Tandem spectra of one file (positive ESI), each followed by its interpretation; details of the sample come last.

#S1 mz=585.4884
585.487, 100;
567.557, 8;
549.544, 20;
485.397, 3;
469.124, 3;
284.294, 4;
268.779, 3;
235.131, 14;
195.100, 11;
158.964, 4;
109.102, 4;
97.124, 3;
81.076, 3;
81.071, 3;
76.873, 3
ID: Best ion formula, uncertain: C38H65O4+. Another ion of the same compound would help confirm this. It comes off at 714 s.

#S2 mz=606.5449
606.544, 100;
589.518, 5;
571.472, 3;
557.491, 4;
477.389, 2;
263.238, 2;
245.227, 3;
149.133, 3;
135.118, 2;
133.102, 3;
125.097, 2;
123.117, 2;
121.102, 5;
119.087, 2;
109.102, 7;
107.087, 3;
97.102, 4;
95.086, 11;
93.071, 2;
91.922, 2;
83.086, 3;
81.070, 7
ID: Tentative formulas, best first: C38H72NO4+ (score 0.77, explains 80%). If right, neutral C38H68O4, [M+NH4]+. Assuming C38H72NO4+: assigned ions: 263.238 C18H31O+, 245.227 C18H29+, 149.133 C11H17+, 135.118 C10H15+, 133.102 C10H13+, 125.097 C8H13O+, 123.117 C9H15+, 121.102 C9H13+, 119.087 C9H11+, 109.102 C8H13+, 107.087 C8H11+, 97.102 C7H13+, 95.086 C7H11+, 93.071 C7H9+, 83.086 C6H11+, 81.070 C6H9+. It comes off at 715 s.

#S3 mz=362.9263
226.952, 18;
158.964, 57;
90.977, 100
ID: Likely inorganic or metal-containing ion. It comes off at 716 s.

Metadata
Sample origin: Mus musculus
Acquired on: Q Exactive
Preparation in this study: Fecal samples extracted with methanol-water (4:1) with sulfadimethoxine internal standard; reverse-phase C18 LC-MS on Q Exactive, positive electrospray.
Sample metadata: extract: methanol-water (4:1); material: feces; health: healthy; method: C18 reverse phase, positive ESI, Q Exactive; time: day 96; treatment: normal chow diet (control)
Title: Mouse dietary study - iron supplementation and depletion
